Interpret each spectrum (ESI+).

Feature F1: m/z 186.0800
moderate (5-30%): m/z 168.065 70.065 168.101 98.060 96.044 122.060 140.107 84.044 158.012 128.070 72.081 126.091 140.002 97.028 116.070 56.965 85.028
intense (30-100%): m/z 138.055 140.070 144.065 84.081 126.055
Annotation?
Small ions: 140.107 C8H14NO+, 126.091 C7H12NO+, 84.081 C5H10N+, 72.081 C4H10N+, 70.065 C4H8N+. No formula scored well. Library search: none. Elutes at 16 s.

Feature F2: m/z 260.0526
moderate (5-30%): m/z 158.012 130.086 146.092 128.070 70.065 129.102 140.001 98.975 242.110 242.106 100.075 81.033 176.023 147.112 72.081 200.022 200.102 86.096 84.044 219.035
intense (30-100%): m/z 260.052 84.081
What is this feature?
Best ion formula, uncertain: C6H15NO8P+. This spectrum alone may not be enough to confirm it. Elutes at 17 s.
Candidates for C6H14NO8P [M+H]+, with the chance of each: 46% glycero-3-phosphoserine, NC(COP(=O)(O)OCC(O)CO)C(=O)O | 54% other
Assigned peaks: 70.065 C4H8N+ | 72.081 C4H10N+ | 81.033 C5H5O+ | 84.044 C4H6NO+ | 84.081 C5H10N+ | 86.096 C5H12N+ | 100.075 C5H10NO+ | 128.070 C6H10NO2+ | 130.086 C6H12NO2+ | 260.052 precursor

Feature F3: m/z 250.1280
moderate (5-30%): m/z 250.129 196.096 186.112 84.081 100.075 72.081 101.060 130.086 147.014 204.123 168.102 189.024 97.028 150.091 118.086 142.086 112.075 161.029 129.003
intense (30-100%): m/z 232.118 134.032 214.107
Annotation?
Likely formula C10H19NO6 ([M+H]+, ion C10H20NO6+). Elutes at 18 s.
Candidates for C10H19NO6 [M+H]+, with the chance of each: 12% CC(C)C(NCC1(O)OCC(O)C1O)C(=O)O (in silico) | 8% CC(C)C(NCC(=O)C(O)C(O)CO)C(=O)O | 80% other
Assigned peaks: 72.081 C4H10N+ | 84.081 C5H10N+ | 97.028 C5H5O2+ | 100.075 C5H10NO+ | 101.060 C5H9O2+ | 112.075 C6H10NO+ | 118.086 C5H12NO2+ | 130.086 C6H12NO2+ | 142.086 C7H12NO2+ | 150.091 C9H12NO+ | 168.102 C9H14NO2+ loss of CH6O4 | 186.112 C9H16NO3+ loss of CH2O2 + H2O | 196.096 C10H14NO3+ loss of 3 H2O | 204.123 C9H18NO4+ loss of CH2O2 | 214.107 C10H16NO4+ loss of 2 H2O | 232.118 C10H18NO5+ loss of H2O | 250.129 precursor

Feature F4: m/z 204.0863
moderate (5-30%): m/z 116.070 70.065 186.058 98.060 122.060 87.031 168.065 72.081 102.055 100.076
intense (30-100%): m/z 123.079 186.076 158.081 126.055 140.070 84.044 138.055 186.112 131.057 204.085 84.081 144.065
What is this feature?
Composition C8H14NO5+; not identified further. Elutes at 18 s.
Assigned peaks: 70.065 C4H8N+ | 72.081 C4H10N+ | 84.044 C4H6NO+ | 84.081 C5H10N+ | 98.060 C5H8NO+ | 100.076 C5H10NO+ | 102.055 C4H8NO2+ | 116.070 C5H10NO2+ loss of C3H4O3 | 122.060 C7H8NO+ loss of CH6O4 | 126.055 C6H8NO2+ loss of C2H6O3 | 138.055 C7H8NO2+ loss of CH6O3 | 140.070 C7H10NO2+ loss of CH2O2 + H2O | 144.065 C6H10NO3+ loss of C2H4O2 | 158.081 C7H12NO3+ loss of CH2O2 | 168.065 C8H10NO3+ loss of 2 H2O | 186.076 C8H12NO4+ loss of H2O | 204.085 precursor

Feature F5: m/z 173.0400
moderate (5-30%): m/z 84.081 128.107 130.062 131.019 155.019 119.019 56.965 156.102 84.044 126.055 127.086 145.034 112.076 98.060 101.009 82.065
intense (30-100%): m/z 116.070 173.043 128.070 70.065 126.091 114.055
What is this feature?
Small ions: 98.060 C5H8NO+, 82.065 C5H8N+, 70.065 C4H8N+. No formula scored well. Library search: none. Elutes at 19 s.

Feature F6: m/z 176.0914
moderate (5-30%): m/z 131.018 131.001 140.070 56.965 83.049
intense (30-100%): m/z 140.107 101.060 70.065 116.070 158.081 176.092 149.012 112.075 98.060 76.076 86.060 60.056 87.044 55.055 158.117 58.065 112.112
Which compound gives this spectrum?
Likely formula C7H13NO4 ([M+H]+, ion C7H14NO4+). Elutes at 19 s.
Candidates for C7H13NO4 [M+H]+, with the chance of each: 15% Spermidic acid, O=C(O)CCCNCCC(=O)O | 5% CC(CC(=O)O)NC(C)C(=O)O | 80% other
Assigned peaks: 55.055 C4H7+ | 58.065 C3H8N+ | 70.065 C4H8N+ | 76.076 C3H10NO+ | 83.049 C5H7O+ loss of C2H7NO3 | 86.060 C4H8NO+ loss of C3H6O3 | 87.044 C4H7O2+ loss of C3H7NO2 | 98.060 C5H8NO+ loss of C2H6O3 | 101.060 C5H9O2+ loss of C2H5NO2 | 112.075 C6H10NO+ loss of CH2O2 + H2O | 116.070 C5H10NO2+ loss of C2H4O2 | 140.070 C7H10NO2+ loss of 2 H2O | 158.081 C7H12NO3+ loss of H2O | 176.092 precursor

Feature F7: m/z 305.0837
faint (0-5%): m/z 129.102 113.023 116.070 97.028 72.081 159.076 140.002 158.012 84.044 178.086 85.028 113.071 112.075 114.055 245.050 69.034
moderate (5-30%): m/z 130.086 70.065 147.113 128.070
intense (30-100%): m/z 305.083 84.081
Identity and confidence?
Small ions: 159.076 C6H11N2O3+, 128.070 C6H10NO2+, 116.070 C5H10NO2+, 113.071 C5H9N2O+, 113.023 C5H5O3+, 112.075 C6H10NO+, 97.028 C5H5O2+, 85.028 C4H5O2+, 84.081 C5H10N+, 84.044 C4H6NO+, 72.081 C4H10N+, 70.065 C4H8N+, 69.034 C4H5O+. No formula scored well. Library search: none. Elutes at 19 s.

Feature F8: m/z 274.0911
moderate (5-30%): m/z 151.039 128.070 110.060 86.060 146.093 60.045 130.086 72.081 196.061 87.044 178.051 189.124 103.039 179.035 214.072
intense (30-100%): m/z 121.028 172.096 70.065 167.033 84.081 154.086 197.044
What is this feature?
[M+H-2H2O]+ of C11H19NO9; a weak lead is N-acetylneuraminate, CC(=O)NC1C(O)CC(O)(C(=O)O)OC1C(O)C(O)CO or something close to it. Elutes at 20 s.
Candidates, with the chance of each: 48% N-acetylneuraminate, CC(=O)NC1C(O)CC(O)(C(=O)O)OC1C(O)C(O)CO as [M+H-2H2O]+ | 21% 5-N-Acetyl-2-deoxy-2,3-didehydro-neuraminic acid, CC(=O)NC1C(O)C=C(C(=O)O)OC1C(O)C(O)CO as [M+H-H2O]+ | 4% N-acetyl-2,7-anhydro-alpha-neuraminic acid, CC(=O)NC1C(O)CC2(C(=O)O)OC(C(O)CO)C1O2 as [M+H-H2O]+ | 4% Aceneuramic acid, CC(=O)NC(C(O)CC(=O)C(=O)O)C(O)C(O)C(O)CO as [M+H-2H2O]+ | 3% CC(=O)NC1C2CC(O)(OC1C(O)C(O)CO)C(=O)O2 as [M+H-H2O]+ | 20% other
Assigned peaks: 60.045 C2H6NO+ | 70.065 C4H8N+ | 72.081 C4H10N+ | 84.081 C5H10N+ | 86.060 C4H8NO+ | 87.044 C4H7O2+ | 103.039 C4H7O3+ | 110.060 C6H8NO+ | 121.028 C7H5O2+ | 128.070 C6H10NO2+ | 130.086 C6H12NO2+ | 151.039 C8H7O3+ | 154.086 C8H12NO2+ | 167.033 C8H7O4+ | 172.096 C8H14NO3+ | 178.051 C9H8NO3+ loss of C2H8O4 | 179.035 C9H7O4+ loss of C2H9NO3 | 197.044 C9H9O5+ loss of C2H7NO2

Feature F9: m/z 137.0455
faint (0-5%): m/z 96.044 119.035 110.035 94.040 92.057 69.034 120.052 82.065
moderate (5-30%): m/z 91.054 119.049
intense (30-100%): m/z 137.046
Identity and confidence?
Composition C5H5N4O+; not identified further. Elutes at 21 s.

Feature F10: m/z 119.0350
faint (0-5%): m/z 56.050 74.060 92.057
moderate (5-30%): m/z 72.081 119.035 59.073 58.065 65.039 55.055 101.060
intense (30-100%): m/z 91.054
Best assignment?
Composition C5H3N4+; not identified further. Another ion of the same compound would help confirm this. Elutes at 21 s.

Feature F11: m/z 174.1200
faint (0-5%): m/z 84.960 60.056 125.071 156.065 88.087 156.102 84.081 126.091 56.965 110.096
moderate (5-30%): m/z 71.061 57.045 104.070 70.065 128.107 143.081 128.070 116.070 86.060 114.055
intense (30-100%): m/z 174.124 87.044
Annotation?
No formula scored well. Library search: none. Elutes at 22 s.

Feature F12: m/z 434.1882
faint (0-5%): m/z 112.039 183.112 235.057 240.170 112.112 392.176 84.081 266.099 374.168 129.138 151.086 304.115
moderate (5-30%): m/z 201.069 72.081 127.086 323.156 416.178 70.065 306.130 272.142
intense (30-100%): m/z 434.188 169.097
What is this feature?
Likely formula C17H31N5O4S2 ([M+H]+, ion C17H32N5O4S2+). Elutes at 24 s.
Assigned peaks: 70.065 C4H8N+ | 72.081 C4H10N+ | 84.081 C5H10N+ | 112.039 C5H6NO2+ | 112.112 C7H14N+ | 127.086 C6H11N2O+ | 129.138 C7H17N2+ | 151.086 C8H11N2O+ | 169.097 C8H13N2O2+ | 183.112 C9H15N2O2+ | 240.170 C12H22N3O2+ | 266.099 C9H20N3O2S2+ | 272.142 C12H22N3O2S+ | 304.115 C12H22N3O2S2+ | 306.130 C12H24N3O2S2+ | 323.156 C12H27N4O2S2+ | 374.168 C15H28N5O2S2+ loss of C2H4O2 | 416.178 C17H30N5O3S2+ loss of H2O | 434.188 precursor

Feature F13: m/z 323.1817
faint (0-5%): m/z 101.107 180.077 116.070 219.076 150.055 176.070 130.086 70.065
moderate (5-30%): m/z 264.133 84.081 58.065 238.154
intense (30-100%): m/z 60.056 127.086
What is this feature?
Best ion formula, uncertain: C14H23N6O3+. Elutes at 24 s.
Assigned peaks: 58.065 C3H8N+ | 84.081 C5H10N+ | 101.107 C5H13N2+ | 127.086 C6H11N2O+ | 238.154 C12H20N3O2+ loss of C2H3N3O | 264.133 C13H18N3O3+ loss of CH5N3

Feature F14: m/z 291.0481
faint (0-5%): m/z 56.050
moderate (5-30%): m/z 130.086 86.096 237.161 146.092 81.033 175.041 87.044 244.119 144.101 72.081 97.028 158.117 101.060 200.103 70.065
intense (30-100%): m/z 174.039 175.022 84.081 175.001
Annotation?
[M+K]+ of C10H12N4O4, probably Deoxyinosine, O=c1[nH]cnc2c1ncn2C1CC(O)C(CO)O1. Elutes at 25 s.
Candidates for C10H12N4O4 [M+K]+, with the chance of each: 72% Deoxyinosine, O=c1[nH]cnc2c1ncn2C1CC(O)C(CO)O1 | 28% other
Assigned peaks: 56.050 C3H6N+ | 70.065 C4H8N+ | 72.081 C4H10N+ | 81.033 C5H5O+ | 84.081 C5H10N+ | 87.044 C4H7O2+ | 97.028 C5H5O2+ | 101.060 C5H9O2+ | 174.039 C4H6N4O4+•

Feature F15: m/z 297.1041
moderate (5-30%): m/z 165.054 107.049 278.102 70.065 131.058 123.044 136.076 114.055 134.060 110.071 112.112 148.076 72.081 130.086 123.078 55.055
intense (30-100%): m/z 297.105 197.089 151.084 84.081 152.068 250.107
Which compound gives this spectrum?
Likely formula C11H18N2O6 ([M+Na]+, ion C11H18N2NaO6+). Elutes at 25 s.
Candidates for C11H18N2O6 [M+Na]+, with the chance of each: 11% CC(=O)NCCCC(NC(=O)CCC(=O)O)C(=O)O (in silico) | 89% other
Assigned peaks: 55.055 C4H7+ | 70.065 C4H8N+ | 72.081 C4H10N+ | 84.081 C5H10N+ | 107.049 C7H7O+ | 112.112 C7H14N+ | 114.055 C5H8NO2+ | 123.044 C7H7O2+ | 123.078 C6H12NaO+ | 130.086 C6H12NO2+ | 131.058 C6H8N2Na+ | 134.060 C8H8NO+ | 136.076 C8H10NO+ | 148.076 C9H10NO+ | 151.084 C6H12N2NaO+ | 152.068 C6H11NNaO2+ | 165.054 C9H9O3+ | 197.089 C7H14N2NaO3+ | 297.105 precursor

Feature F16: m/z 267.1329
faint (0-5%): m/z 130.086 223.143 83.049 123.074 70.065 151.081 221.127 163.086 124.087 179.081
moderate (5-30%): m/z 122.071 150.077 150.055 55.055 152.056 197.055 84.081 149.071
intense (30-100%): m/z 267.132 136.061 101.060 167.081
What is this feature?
Likely formula C13H18N2O4 ([M+H]+, ion C13H19N2O4+). A better scan would help confirm this. Elutes at 25 s.
Assigned peaks: 55.055 C4H7+ | 70.065 C4H8N+ | 83.049 C5H7O+ | 84.081 C5H10N+ | 101.060 C5H9O2+ | 130.086 C6H12NO2+ | 149.071 C8H9N2O+ | 150.055 C8H8NO2+ | 163.086 C9H11N2O+ | 167.081 C8H11N2O2+ | 179.081 C9H11N2O2+ loss of C4H8O2 | 197.055 C8H9N2O4+ loss of C5H10 | 223.143 C12H19N2O2+ loss of CO2 | 267.132 precursor

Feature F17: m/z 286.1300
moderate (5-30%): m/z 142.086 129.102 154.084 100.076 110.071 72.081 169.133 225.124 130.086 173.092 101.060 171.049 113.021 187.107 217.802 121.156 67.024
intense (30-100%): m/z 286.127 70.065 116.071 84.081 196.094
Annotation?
Small ions: 142.086 C7H12NO2+, 129.102 C6H13N2O+, 116.071 C5H10NO2+, 110.071 C5H8N3+, 101.060 C5H9O2+, 100.076 C5H10NO+, 84.081 C5H10N+, 72.081 C4H10N+, 70.065 C4H8N+. Candidate ion formulas, none certain: C13H21ClN3O2+ 0.14. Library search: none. Elutes at 26 s.

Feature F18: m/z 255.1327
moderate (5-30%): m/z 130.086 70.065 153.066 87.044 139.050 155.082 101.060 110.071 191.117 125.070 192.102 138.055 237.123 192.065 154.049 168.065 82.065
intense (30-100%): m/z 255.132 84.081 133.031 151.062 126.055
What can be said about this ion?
Neutral losses: H2O to 237.123, CH2O2 + H2O to 191.117. Small ions: 168.065 C8H10NO3+, 155.082 C7H11N2O2+, 154.049 C7H8NO3+, 153.066 C7H9N2O2+, 139.050 C6H7N2O2+, 138.055 C7H8NO2+, 130.086 C6H12NO2+, 126.055 C6H8NO2+, 125.070 C6H9N2O+, 110.071 C5H8N3+, 101.060 C5H9O2+, 87.044 C4H7O2+, 84.081 C5H10N+, 82.065 C5H8N+, 70.065 C4H8N+. No formula scored well. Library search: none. Elutes at 26 s.

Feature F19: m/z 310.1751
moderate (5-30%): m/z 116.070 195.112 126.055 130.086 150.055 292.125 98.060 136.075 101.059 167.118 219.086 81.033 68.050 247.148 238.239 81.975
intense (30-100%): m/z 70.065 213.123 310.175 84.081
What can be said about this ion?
Likely Pro-Pro-Pro, O=C(O)C1CCCN1C(=O)C1CCCN1C(=O)C1CCCN1 or a close isomer (C15H23N3O4, [M+H]+). Elutes at 26 s.
Candidates for C15H23N3O4 [M+H]+, with the chance of each: 76% Pro-Pro-Pro, O=C(O)C1CCCN1C(=O)C1CCCN1C(=O)C1CCCN1 | 24% other
Assigned peaks: 68.050 C4H6N+ | 70.065 C4H8N+ | 81.033 C5H5O+ | 84.081 C5H10N+ | 98.060 C5H8NO+ | 101.059 C5H9O2+ | 116.070 C5H10NO2+ | 126.055 C6H8NO2+ | 130.086 C6H12NO2+ | 136.075 C8H10NO+ | 150.055 C8H8NO2+ | 167.118 C9H15N2O+ | 195.112 C10H15N2O2+ | 213.123 C10H17N2O3+ loss of C5H7NO | 310.175 precursor

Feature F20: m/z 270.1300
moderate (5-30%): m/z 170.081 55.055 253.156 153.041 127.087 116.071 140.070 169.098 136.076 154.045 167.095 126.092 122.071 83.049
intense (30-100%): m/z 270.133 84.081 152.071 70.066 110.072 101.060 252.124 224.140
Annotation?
Small ions: 126.092 C7H12NO+, 116.071 C5H10NO2+, 101.060 C5H9O2+, 84.081 C5H10N+, 83.049 C5H7O+, 70.066 C4H8N+, 55.055 C4H7+. No formula scored well. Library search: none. Elutes at 27 s.

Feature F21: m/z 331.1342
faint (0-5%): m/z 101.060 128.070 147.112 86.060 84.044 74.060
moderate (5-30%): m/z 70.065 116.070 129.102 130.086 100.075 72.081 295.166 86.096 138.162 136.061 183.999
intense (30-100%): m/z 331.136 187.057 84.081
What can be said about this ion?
Small ions: 130.086 C6H12NO2+, 129.102 C6H13N2O+, 128.070 C6H10NO2+, 116.070 C5H10NO2+, 101.060 C5H9O2+, 100.075 C5H10NO+, 86.096 C5H12N+, 86.060 C4H8NO+, 84.081 C5H10N+, 84.044 C4H6NO+, 74.060 C3H8NO+, 72.081 C4H10N+, 70.065 C4H8N+. No formula scored well. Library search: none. Elutes at 27 s.

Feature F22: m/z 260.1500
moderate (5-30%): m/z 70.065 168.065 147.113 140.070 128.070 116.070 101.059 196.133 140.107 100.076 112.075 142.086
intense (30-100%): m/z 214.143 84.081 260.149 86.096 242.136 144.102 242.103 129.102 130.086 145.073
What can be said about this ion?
Best ion formula, uncertain: C12H22NO5+. Elutes at 27 s.
Assigned peaks: 70.065 C4H8N+ | 84.081 C5H10N+ | 86.096 C5H12N+ | 100.076 C5H10NO+ | 101.059 C5H9O2+ | 112.075 C6H10NO+ | 116.070 C5H10NO2+ | 128.070 C6H10NO2+ | 130.086 C6H12NO2+ | 140.070 C7H10NO2+ | 140.107 C8H14NO+ | 142.086 C7H12NO2+ | 144.102 C7H14NO2+ | 196.133 C11H18NO2+ loss of CH2O2 + H2O | 214.143 C11H20NO3+ loss of CH2O2 | 260.149 precursor

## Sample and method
Species: Mus musculus
Acquired on: Q Exactive
Sample: strain: C57BL/6N; latitude and longitude as deposited: 42.06 N, 87.67 W; treatment: BBS (control); sleep: sleep deprivation; extract: methanol-water (1:1); method: C18 reverse phase, positive mode, Q Exactive; material: stool; time: pre sleep deprivation
Study: ONR Primary - Stool
Repository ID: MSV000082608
